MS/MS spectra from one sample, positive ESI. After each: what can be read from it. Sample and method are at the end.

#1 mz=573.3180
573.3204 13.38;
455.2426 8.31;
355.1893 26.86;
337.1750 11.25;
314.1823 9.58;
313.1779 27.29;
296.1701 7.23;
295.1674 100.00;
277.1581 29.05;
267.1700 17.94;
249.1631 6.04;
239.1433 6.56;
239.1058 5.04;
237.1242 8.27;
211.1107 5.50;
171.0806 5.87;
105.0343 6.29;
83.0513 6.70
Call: Tentative formulas, best first: C29H50O9P+ 0.18. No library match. Observed at 504 s.

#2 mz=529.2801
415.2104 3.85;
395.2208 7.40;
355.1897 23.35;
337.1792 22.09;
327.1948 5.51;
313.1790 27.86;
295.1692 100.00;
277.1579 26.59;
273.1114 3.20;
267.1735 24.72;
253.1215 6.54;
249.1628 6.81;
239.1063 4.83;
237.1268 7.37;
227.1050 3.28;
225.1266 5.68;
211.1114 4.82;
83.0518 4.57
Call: Ion formula probably C30H41O8+. Another ion of the same compound would help confirm this. (p = 0.84). Observed at 504 s.
Fragment ions: m/z 211.1114 C15H15O+; m/z 225.1266 C16H17O+; m/z 237.1268 C17H17O+; m/z 239.1063 C16H15O2+; m/z 249.1628 C19H21+; m/z 253.1215 C17H17O2+; m/z 267.1735 C19H23O+; m/z 277.1579 C20H21O+; m/z 295.1692 C20H23O2+; m/z 313.1790 C20H25O3+; m/z 327.1948 C21H27O3+; m/z 337.1792 C22H25O3+ (C8H16O5 lost); m/z 355.1897 C22H27O4+ (C8H14O4 lost); m/z 395.2208 C25H31O4+ (C5H10O4 lost)

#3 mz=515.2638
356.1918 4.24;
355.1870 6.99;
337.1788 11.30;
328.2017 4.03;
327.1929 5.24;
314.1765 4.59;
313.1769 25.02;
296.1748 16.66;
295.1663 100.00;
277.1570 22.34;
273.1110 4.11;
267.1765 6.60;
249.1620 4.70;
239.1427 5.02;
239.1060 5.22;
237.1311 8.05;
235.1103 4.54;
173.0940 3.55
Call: Likely formula C29H38O8 ([M+H]+, ion C29H39O8+). (p = 0.78). Observed at 505 s.
Fragment ions: m/z 235.1103 C17H15O+; m/z 237.1311 C10H21O6+; m/z 239.1060 C16H15O2+; m/z 239.1427 C17H19O+; m/z 249.1620 C19H21+; m/z 273.1110 C16H17O4+; m/z 277.1570 C20H21O+; m/z 295.1663 C20H23O2+; m/z 313.1769 C20H25O3+; m/z 327.1929 C21H27O3+ (C8H12O5 lost); m/z 337.1788 C22H25O3+ (C7H14O5 lost); m/z 355.1870 C22H27O4+ (C7H12O4 lost)

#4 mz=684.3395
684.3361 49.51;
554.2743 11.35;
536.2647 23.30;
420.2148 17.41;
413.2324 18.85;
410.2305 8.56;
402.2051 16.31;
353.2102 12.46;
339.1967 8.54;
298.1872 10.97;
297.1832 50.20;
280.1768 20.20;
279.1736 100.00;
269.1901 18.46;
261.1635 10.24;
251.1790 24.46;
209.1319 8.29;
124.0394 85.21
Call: Likely formula C37H49NO11 ([M+H]+, ion C37H50NO11+). (p = 0.85). Observed at 509 s.
Fragment ions: m/z 124.0394 C6H6NO2+; m/z 209.1319 C16H17+; m/z 251.1790 C19H23+; m/z 261.1635 C20H21+; m/z 269.1901 C19H25O+; m/z 279.1736 C20H23O+; m/z 297.1832 C20H25O2+; m/z 353.2102 C23H29O3+; m/z 402.2051 C26H28NO3+; m/z 410.2305 C25H32NO4+; m/z 420.2148 C26H30NO4+; m/z 536.2647 C31H38NO7+ (C6H12O4 lost); m/z 554.2743 C31H40NO8+ (C6H10O3 lost); m/z 684.3361 C37H50NO11+ precursor

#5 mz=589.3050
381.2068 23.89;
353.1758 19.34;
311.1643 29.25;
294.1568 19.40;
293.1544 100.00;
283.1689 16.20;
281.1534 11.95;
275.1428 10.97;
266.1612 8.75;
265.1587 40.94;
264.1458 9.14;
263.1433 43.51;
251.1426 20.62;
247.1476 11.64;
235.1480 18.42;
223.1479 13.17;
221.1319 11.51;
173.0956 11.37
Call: Ion formula probably C32H45O10+. Another ion of the same compound would help confirm this. (p = 0.87). Observed at 511 s.
Fragment ions: m/z 173.0956 C12H13O+; m/z 221.1319 C17H17+; m/z 223.1479 C17H19+; m/z 235.1480 C18H19+; m/z 247.1476 C19H19+; m/z 251.1426 C18H19O+; m/z 263.1433 C19H19O+; m/z 265.1587 C19H21O+; m/z 275.1428 C20H19O+; m/z 281.1534 C19H21O2+; m/z 283.1689 C19H23O2+; m/z 293.1544 C20H21O2+; m/z 311.1643 C20H23O3+

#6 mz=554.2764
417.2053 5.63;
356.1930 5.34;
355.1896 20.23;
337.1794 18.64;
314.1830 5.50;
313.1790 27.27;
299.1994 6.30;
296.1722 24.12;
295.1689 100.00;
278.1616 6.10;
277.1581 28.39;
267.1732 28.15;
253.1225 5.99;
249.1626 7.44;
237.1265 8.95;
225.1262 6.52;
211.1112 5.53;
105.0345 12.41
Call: Likely formula C31H36O8 ([M+NH4]+, ion C31H40NO8+). Likely class: Prenol lipids. (p = 0.82). Observed at 515 s.
Fragment ions: m/z 105.0345 C7H5O+; m/z 211.1112 C15H15O+; m/z 225.1262 C16H17O+; m/z 237.1265 C17H17O+; m/z 249.1626 C19H21+; m/z 253.1225 C17H17O2+; m/z 267.1732 C19H23O+; m/z 277.1581 C20H21O+; m/z 295.1689 C20H23O2+; m/z 299.1994 C20H27O2+; m/z 313.1790 C20H25O3+; m/z 337.1794 C22H25O3+; m/z 355.1896 C22H27O4+ (C9H13NO4 lost); m/z 417.2053 C27H29O4+ (C4H11NO4 lost)

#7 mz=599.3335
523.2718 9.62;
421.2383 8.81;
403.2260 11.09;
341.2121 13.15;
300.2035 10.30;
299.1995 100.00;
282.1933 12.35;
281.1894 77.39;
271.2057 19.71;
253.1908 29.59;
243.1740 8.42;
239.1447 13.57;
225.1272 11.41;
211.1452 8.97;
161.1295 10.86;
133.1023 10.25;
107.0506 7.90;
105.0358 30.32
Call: Ion formula probably C33H47N2O8+. Another ion of the same compound would help confirm this. (p = 0.85). Observed at 516 s.
Fragment ions: m/z 107.0506 C7H7O+; m/z 133.1023 C10H13+; m/z 161.1295 C7H17N2O2+; m/z 225.1272 C16H17O+; m/z 239.1447 C17H19O+; m/z 243.1740 C17H23O+; m/z 253.1908 C14H25N2O2+; m/z 271.2057 C19H27O+; m/z 281.1894 C20H25O+; m/z 341.2121 C22H29O3+; m/z 421.2383 C27H33O4+ (C6H14N2O4 lost); m/z 523.2718 C31H39O7+ (C2H8N2O lost)

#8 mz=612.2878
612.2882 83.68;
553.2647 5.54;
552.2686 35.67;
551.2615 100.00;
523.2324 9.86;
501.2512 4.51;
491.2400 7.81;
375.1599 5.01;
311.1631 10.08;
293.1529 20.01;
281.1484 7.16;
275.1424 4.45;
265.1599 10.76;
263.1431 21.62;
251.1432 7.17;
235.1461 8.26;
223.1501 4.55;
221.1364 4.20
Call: Likely formula C32H44O10 ([M+Na]+, ion C32H44NaO10+). The selected precursor is its M+1 isotope peak. (p = 0.88). Observed at 517 s.

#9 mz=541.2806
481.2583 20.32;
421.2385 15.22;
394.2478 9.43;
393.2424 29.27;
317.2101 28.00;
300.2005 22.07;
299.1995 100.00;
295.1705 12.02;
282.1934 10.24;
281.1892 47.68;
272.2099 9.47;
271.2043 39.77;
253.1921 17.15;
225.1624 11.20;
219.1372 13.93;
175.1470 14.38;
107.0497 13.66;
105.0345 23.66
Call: Likely formula C31H40O8 ([M+H]+, ion C31H41O8+). (p = 0.84). Observed at 517 s.
Fragment ions: m/z 105.0345 C7H5O+; m/z 107.0497 C7H7O+; m/z 175.1470 C13H19+; m/z 219.1372 C14H19O2+; m/z 225.1624 C17H21+; m/z 253.1921 C19H25+; m/z 271.2043 C19H27O+; m/z 281.1892 C20H25O+; m/z 295.1705 C20H23O2+; m/z 299.1995 C20H27O2+; m/z 317.2101 C20H29O3+; m/z 393.2424 C26H33O3+ (C5H8O5 lost); m/z 421.2385 C27H33O4+ (C4H8O4 lost); m/z 481.2583 C29H37O6+ (C2H4O2 lost)

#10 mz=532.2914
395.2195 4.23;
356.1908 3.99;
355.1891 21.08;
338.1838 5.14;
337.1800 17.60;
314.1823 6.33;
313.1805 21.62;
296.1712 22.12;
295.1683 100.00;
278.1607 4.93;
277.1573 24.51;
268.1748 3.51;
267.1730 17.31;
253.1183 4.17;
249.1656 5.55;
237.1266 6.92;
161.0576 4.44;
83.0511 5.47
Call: Likely formula C29H38O8 ([M+NH4]+, ion C29H42NO8+). Likely class: Prenol lipids. A better scan would help confirm this. (p = 0.87). Observed at 519 s.
Fragment ions: m/z 161.0576 C10H9O2+; m/z 237.1266 C17H17O+; m/z 249.1656 C19H21+; m/z 267.1730 C19H23O+; m/z 277.1573 C20H21O+; m/z 295.1683 C20H23O2+; m/z 313.1805 C20H25O3+; m/z 337.1800 C22H25O3+ (C7H17NO5 lost); m/z 355.1891 C22H27O4+ (C7H15NO4 lost); m/z 395.2195 C25H31O4+ (C4H11NO4 lost)

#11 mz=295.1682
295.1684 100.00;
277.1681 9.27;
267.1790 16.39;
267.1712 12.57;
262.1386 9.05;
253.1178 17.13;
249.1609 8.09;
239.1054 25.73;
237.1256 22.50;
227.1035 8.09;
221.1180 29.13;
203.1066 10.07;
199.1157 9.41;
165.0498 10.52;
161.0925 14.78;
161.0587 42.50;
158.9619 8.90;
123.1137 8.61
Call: Ion formula probably C20H23O2+. Observed at 523 s.

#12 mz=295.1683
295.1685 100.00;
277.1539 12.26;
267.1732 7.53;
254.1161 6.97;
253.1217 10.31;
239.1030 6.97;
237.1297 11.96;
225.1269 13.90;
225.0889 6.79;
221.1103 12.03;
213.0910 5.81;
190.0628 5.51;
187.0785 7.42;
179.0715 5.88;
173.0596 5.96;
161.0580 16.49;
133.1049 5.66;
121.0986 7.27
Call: Ion formula probably C20H23O2+. (p = 0.80). Observed at 524 s.
Fragment ions: m/z 161.0580 C10H9O2+ (C10H14 lost); m/z 173.0596 C11H9O2+ (C9H14 lost); m/z 213.0910 C14H13O2+ (C6H10 lost); m/z 225.0889 C15H13O2+ (C5H10 lost); m/z 225.1269 C16H17O+ (C4H6O lost); m/z 237.1297 C17H17O+ (C3H6O lost); m/z 253.1217 C17H17O2+ (C3H6 lost); m/z 267.1732 C19H23O+ (CO lost); m/z 295.1685 C20H23O2+ precursor

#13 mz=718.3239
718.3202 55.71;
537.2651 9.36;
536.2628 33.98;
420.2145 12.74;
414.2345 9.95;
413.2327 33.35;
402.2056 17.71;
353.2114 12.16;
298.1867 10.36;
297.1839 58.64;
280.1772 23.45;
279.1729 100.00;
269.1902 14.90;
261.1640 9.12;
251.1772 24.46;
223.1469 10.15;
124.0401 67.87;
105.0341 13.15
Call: Likely formula C40H47NO11 ([M+H]+, ion C40H48NO11+). (p = 0.85). Observed at 525 s.
Fragment ions: m/z 105.0341 C7H5O+; m/z 124.0401 C6H6NO2+; m/z 223.1469 C17H19+; m/z 251.1772 C19H23+; m/z 261.1640 C20H21+; m/z 269.1902 C19H25O+; m/z 279.1729 C20H23O+; m/z 297.1839 C20H25O2+; m/z 353.2114 C23H29O3+; m/z 402.2056 C26H28NO3+; m/z 420.2145 C26H30NO4+; m/z 718.3202 C40H48NO11+ precursor

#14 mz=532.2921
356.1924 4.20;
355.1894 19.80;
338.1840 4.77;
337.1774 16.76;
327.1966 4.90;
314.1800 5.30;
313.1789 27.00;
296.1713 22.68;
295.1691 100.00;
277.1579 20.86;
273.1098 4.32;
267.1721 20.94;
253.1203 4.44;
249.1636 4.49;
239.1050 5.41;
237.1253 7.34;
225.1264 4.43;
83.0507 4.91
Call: Likely formula C29H38O8 ([M+NH4]+, ion C29H42NO8+). Likely class: Prenol lipids. A better scan would help confirm this. (p = 0.87). Observed at 529 s.
Fragment ions: m/z 83.0507 C5H7O+; m/z 225.1264 C16H17O+; m/z 237.1253 C17H17O+; m/z 239.1050 C16H15O2+; m/z 249.1636 C19H21+; m/z 253.1203 C17H17O2+; m/z 267.1721 C19H23O+; m/z 273.1098 C16H17O4+; m/z 277.1579 C20H21O+; m/z 295.1691 C20H23O2+; m/z 313.1789 C20H25O3+; m/z 327.1966 C21H27O3+; m/z 337.1774 C22H25O3+ (C7H17NO5 lost); m/z 338.1840 C14H28NO8+ (C15H14 lost); m/z 355.1894 C22H27O4+ (C7H15NO4 lost)

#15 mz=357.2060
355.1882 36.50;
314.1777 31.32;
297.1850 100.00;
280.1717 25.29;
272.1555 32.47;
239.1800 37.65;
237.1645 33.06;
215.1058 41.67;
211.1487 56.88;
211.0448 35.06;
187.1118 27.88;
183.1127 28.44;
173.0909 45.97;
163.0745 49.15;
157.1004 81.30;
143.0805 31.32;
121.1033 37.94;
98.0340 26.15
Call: Ion formula probably C22H29O4+. Observed at 534 s.

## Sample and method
Mass spectrometer: Maxis II q-TOF
Study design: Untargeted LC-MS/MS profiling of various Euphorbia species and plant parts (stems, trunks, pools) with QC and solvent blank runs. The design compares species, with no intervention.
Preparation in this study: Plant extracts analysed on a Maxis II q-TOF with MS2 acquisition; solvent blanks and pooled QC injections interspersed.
Run details: run type: pooled QC
Project: Various plant parts
Accession: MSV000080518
